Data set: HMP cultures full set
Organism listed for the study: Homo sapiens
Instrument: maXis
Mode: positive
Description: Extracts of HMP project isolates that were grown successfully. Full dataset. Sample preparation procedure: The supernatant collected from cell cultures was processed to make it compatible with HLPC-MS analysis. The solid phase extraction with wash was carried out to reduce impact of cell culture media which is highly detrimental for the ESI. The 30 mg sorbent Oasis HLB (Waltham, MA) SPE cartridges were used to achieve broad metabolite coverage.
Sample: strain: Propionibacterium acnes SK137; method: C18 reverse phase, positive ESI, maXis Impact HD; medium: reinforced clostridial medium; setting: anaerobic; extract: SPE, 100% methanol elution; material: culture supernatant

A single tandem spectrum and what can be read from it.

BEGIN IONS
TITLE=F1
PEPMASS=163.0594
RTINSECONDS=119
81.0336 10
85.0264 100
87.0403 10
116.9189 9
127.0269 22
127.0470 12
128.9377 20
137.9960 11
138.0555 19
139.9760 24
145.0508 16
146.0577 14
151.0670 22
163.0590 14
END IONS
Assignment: The ion is C6H11O5+. Some main peaks are unassigned, so the spectrum may be mixed.
